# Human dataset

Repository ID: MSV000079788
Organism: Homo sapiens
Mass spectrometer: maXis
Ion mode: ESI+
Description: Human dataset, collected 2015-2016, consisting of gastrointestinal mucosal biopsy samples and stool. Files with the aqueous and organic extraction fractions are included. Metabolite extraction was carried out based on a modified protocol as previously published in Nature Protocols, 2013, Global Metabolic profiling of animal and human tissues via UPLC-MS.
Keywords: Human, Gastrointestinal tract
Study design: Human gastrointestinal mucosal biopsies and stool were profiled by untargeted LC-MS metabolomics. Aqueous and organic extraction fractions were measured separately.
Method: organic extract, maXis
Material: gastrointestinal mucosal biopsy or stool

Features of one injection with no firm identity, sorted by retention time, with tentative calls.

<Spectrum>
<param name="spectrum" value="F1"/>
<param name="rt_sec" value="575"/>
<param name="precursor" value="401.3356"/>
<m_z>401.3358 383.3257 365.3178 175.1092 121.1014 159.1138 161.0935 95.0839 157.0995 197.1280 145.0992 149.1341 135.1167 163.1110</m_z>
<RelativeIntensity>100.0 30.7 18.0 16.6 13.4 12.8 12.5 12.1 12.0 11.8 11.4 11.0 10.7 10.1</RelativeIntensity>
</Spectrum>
Losses from the precursor: H2O to 383.3257. By mass alone: 135.1167 C10H15+, 121.1014 C9H13+. No formula scored well. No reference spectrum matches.

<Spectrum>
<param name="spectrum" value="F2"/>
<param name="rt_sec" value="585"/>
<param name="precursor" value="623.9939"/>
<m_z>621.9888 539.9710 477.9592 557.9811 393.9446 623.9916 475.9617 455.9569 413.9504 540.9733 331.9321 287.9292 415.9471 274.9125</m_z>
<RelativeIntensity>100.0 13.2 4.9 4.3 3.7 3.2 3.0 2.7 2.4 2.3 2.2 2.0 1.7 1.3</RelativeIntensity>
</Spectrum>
Reads as inorganic or metal-containing ion.

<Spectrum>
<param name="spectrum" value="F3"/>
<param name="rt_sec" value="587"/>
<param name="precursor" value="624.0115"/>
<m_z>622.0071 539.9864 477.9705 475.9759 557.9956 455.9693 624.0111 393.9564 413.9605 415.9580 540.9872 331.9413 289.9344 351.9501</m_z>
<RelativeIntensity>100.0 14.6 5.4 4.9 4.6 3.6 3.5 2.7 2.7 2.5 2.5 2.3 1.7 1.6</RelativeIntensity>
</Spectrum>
Reads as inorganic or metal-containing ion.

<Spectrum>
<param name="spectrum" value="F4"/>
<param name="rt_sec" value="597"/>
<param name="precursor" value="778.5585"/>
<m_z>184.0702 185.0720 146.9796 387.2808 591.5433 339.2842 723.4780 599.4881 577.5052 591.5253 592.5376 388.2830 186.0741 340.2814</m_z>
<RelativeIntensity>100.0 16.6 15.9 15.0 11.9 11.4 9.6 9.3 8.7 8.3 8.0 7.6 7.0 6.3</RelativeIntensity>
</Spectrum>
Best ion formula, uncertain: C41H81NO10P+.

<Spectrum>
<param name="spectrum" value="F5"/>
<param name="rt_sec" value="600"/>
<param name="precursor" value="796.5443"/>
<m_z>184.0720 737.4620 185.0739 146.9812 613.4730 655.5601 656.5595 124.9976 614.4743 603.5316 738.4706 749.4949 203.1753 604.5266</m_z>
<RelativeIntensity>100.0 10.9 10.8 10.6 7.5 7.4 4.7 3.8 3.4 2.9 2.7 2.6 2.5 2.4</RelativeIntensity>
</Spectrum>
C44H79NO9P+; most likely C44H78NO9P as [M+H]+. No structure assigned. Likely class: Glycerophospholipids.
Peaks: m/z 656.5595 C42H74NO4+; m/z 613.4730 C39H66O3P+

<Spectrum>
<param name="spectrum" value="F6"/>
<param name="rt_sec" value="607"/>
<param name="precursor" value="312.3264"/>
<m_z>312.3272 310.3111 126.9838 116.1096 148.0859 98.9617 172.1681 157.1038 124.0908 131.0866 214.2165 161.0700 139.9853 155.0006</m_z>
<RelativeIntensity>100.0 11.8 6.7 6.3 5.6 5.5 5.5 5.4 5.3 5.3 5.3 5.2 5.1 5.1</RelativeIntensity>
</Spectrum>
Best ion formula, uncertain: C20H42NO+. A better scan would help confirm this.

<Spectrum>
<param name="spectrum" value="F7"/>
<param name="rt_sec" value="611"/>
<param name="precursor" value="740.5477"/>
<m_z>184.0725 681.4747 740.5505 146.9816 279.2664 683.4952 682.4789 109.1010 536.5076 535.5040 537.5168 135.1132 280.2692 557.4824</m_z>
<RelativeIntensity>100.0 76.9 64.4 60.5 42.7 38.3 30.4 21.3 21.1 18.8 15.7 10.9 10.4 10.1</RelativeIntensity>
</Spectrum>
Best ion formula, uncertain: C40H80NNaO7P+. A better scan would help confirm this.
Peaks: m/z 740.5505 C40H80NNaO7P+ precursor; m/z 683.4952 C37H73NaO7P+; m/z 146.9816 C2H5NaO4P+; m/z 109.1010 C8H13+

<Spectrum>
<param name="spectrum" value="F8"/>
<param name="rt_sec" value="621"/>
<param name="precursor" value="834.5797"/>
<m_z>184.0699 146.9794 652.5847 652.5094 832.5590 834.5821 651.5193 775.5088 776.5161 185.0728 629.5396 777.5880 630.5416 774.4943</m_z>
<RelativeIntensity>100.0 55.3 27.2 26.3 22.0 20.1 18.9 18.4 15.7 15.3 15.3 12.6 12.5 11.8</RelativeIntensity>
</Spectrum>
Losses from the precursor: C3H9N to 775.5088. No formula scored well. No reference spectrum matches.

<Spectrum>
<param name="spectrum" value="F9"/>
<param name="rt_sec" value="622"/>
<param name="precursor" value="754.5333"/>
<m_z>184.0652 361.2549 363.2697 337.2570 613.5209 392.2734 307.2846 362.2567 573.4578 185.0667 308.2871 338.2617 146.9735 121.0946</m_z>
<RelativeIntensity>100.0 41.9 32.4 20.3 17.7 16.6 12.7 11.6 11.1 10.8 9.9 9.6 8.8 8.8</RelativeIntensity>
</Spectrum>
Best ion formula, uncertain: C42H77NO8P+.
Peaks: m/z 613.5209 C40H69O4+; m/z 363.2697 C26H35O+

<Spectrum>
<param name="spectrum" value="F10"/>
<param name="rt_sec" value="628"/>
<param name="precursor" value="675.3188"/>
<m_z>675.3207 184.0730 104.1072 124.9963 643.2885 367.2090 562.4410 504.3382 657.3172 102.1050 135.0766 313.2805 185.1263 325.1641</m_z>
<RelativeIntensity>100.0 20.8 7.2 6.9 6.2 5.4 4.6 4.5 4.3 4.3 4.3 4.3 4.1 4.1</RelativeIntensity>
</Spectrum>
Losses from the precursor: CH4O to 643.2885. By mass alone: 104.1072 C5H14NO+. Often a marker: 104.1072 (choline); isomers are possible. No formula scored well. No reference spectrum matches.

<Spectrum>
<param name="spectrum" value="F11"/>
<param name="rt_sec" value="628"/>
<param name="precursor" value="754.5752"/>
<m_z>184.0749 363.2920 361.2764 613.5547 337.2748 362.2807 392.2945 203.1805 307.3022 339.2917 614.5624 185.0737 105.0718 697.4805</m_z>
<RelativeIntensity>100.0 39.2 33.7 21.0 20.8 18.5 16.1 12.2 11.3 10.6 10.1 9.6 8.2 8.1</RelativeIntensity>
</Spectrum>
Best ion formula, uncertain: C43H81NO7P+. Likely class: Glycerophospholipids.
Peaks: m/z 614.5624 C37H77NO3P+; m/z 613.5547 C41H73O3+; m/z 203.1805 C15H23+

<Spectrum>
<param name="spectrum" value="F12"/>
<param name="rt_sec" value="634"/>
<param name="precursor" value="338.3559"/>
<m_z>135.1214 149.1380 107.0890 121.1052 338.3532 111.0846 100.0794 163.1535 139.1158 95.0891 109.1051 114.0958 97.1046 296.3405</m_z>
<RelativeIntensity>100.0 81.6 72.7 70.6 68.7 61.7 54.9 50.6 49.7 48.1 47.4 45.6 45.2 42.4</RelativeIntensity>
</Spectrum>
No formula scored well. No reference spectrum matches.

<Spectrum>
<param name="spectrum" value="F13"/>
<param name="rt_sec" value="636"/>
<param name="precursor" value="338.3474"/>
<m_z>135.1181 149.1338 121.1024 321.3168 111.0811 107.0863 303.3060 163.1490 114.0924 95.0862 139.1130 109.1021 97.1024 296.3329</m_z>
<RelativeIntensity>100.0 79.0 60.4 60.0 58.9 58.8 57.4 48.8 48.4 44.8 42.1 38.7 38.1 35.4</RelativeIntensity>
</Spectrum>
By mass alone: 114.0924 C6H12NO+, 111.0811 C7H11O+, 109.1021 C8H13+, 107.0863 C8H11+, 95.0862 C7H11+. No formula scored well. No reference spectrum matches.

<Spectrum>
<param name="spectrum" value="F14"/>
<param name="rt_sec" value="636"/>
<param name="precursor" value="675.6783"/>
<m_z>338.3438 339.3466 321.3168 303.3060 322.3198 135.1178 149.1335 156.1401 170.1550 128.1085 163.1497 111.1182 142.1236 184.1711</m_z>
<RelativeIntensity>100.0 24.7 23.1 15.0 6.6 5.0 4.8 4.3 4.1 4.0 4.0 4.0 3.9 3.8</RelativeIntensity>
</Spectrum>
Best ion formula, uncertain: C44H87N2O2+. Another ion of the same compound would help confirm this.

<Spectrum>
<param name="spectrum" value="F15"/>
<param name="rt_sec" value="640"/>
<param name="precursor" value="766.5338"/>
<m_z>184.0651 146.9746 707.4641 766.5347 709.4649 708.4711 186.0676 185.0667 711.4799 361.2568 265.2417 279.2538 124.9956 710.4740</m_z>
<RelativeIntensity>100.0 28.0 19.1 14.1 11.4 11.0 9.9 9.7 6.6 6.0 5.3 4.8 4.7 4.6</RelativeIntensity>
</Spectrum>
Best ion formula, uncertain: C41H78NNaO8P+.
Peaks: m/z 766.5347 C41H78NNaO8P+ precursor; m/z 710.4740 C37H70NNaO8P+; m/z 707.4641 C38H69NaO8P+

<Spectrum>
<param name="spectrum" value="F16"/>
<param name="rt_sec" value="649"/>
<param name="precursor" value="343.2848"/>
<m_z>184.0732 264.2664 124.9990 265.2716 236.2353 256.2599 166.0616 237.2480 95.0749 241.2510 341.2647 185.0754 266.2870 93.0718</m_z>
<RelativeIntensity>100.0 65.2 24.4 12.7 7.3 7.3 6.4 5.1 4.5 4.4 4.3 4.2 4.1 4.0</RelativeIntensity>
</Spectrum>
Formula candidates: C21H35N4+ 0.09. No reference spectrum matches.

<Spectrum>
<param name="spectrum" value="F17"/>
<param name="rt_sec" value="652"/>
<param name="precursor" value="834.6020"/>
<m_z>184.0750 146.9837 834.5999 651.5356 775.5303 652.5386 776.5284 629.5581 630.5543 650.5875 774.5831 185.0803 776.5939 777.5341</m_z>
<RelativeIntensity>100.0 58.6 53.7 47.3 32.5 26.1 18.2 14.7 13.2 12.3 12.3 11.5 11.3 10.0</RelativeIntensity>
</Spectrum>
Tentatively the lipid PC 40:6 (C48H84NO8P, [M+H]+). A better scan would help confirm this.
Peaks: m/z 834.5999 C48H85NO8P+ precursor; m/z 776.5939 C46H83NO6P+; m/z 775.5303 C45H76O8P+; m/z 629.5581 C38H78O4P+; m/z 146.9837 C4H4O4P+

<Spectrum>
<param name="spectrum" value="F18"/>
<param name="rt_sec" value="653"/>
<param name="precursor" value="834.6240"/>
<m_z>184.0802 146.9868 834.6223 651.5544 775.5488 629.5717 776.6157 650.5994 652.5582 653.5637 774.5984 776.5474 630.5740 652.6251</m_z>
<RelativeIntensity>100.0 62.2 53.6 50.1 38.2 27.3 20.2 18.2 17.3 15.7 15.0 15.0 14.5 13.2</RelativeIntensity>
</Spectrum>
Losses from the precursor: C3H9N to 775.5488, C2H4O2 to 774.5984. No formula scored well. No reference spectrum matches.

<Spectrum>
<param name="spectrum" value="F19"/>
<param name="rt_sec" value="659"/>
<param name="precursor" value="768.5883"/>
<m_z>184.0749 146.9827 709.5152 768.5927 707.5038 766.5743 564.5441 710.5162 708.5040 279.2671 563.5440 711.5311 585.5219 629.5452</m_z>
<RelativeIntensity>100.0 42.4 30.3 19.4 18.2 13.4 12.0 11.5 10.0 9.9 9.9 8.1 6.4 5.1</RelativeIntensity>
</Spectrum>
Best ion formula, uncertain: C44H83NO7P+. A better scan would help confirm this.
Peaks: m/z 768.5927 C44H83NO7P+ precursor; m/z 711.5311 C41H76O7P+; m/z 709.5152 C41H74O7P+; m/z 585.5219 C39H69O3+; m/z 279.2671 C19H35O+; m/z 146.9827 C4H4O4P+

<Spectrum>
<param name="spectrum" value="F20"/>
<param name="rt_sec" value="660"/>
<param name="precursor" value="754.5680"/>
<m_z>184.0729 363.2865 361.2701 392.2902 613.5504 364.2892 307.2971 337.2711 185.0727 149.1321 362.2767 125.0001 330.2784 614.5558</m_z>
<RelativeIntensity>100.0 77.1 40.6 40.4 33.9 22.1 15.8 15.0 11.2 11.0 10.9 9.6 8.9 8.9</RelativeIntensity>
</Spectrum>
Best ion formula, uncertain: C43H81NO7P+. Likely class: Glycerophospholipids.
Peaks: m/z 613.5504 C41H73O3+; m/z 392.2902 C20H43NO4P+; m/z 363.2865 C23H39O3+; m/z 361.2701 C23H37O3+; m/z 337.2711 C21H37O3+; m/z 330.2784 C22H36NO+; m/z 307.2971 C21H39O+; m/z 149.1321 C11H17+; m/z 125.0001 C2H6O4P+

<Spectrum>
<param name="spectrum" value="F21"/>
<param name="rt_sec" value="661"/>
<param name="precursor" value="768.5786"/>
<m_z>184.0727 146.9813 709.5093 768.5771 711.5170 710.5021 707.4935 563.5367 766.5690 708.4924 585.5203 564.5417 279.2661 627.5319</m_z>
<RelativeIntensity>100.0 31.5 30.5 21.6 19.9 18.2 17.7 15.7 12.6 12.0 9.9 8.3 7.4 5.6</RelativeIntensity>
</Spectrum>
Losses from the precursor: C3H9N to 709.5093. No formula scored well. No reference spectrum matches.

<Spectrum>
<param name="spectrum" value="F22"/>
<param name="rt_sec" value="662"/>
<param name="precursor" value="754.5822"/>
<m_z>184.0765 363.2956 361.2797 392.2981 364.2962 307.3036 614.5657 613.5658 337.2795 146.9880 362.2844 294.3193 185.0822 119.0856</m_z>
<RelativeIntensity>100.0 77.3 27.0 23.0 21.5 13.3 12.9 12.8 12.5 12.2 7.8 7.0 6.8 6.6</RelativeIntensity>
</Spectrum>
Losses from the precursor: C2H8NO4P to 613.5658. By mass alone: 119.0856 C9H11+. No formula scored well. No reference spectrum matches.

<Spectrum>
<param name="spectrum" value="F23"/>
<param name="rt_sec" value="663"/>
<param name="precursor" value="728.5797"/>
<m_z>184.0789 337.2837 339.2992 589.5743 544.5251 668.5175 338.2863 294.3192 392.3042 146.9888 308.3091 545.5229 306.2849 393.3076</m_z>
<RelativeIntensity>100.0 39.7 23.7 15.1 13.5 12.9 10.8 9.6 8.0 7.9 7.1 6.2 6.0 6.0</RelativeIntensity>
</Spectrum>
Best ion formula, uncertain: C39H81N2NaO6P+. The selected precursor is its M+1 isotope peak.

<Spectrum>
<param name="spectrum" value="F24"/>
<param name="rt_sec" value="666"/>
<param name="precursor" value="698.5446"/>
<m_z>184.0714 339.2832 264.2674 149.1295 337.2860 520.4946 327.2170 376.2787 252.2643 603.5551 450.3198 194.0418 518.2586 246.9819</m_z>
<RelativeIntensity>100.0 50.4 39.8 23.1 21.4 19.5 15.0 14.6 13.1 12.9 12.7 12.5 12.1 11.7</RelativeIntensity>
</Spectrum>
No formula scored well. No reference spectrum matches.

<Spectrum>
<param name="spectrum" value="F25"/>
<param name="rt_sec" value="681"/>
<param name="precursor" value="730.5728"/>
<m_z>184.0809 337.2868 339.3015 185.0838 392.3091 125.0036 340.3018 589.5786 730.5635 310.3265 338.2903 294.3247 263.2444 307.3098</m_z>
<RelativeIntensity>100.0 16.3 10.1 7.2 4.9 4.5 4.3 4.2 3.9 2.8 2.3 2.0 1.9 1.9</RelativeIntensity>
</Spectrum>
Best ion formula, uncertain: C41H81NO7P+. A better scan would help confirm this.

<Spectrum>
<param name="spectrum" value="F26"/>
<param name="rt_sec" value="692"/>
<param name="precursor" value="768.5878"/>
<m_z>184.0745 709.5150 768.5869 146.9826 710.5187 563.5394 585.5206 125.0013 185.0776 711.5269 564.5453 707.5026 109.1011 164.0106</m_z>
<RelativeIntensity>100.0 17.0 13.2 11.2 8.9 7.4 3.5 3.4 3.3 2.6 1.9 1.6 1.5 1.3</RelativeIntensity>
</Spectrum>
Best ion formula, uncertain: C44H83NO7P+. Likely class: Glycerophospholipids. A better scan would help confirm this.
Peaks: m/z 768.5869 C44H83NO7P+ precursor; m/z 709.5150 C41H74O7P+; m/z 563.5394 C37H71O3+; m/z 146.9826 C4H4O4P+

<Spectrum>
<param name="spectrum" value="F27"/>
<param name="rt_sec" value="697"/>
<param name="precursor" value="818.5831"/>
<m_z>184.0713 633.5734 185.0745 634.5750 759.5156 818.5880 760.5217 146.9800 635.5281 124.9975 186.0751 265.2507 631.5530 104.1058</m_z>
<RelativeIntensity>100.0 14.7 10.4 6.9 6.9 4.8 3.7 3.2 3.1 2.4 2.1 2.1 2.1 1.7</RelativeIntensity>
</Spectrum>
C44H85NO10P+; most likely C44H84NO10P as [M+H]+. No structure assigned. Likely class: Glycerophospholipids.
Peaks: m/z 818.5880 C44H85NO10P+ precursor; m/z 759.5156 C41H76O10P+

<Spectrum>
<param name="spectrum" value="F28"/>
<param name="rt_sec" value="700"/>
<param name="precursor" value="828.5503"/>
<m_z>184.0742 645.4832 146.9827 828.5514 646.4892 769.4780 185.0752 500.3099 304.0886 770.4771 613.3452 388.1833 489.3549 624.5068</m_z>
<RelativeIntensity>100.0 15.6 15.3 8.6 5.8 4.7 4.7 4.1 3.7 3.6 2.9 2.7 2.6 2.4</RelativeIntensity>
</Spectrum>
Best ion formula, uncertain: C46H80NNaO8P+. Likely class: Glycerophospholipids.
Peaks: m/z 828.5514 C46H80NNaO8P+ precursor; m/z 769.4780 C43H71NaO8P+; m/z 146.9827 C4H4O4P+

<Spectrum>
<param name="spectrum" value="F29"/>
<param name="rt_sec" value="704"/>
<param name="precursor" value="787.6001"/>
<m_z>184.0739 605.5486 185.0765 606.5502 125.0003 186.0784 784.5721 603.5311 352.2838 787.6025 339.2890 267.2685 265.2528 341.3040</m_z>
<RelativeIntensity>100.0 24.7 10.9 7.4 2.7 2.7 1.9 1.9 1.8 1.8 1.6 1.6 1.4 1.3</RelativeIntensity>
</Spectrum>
Composition C44H85NO8P+; not identified further. Likely class: Glycerophospholipids. The selected precursor is its M+1 isotope peak.
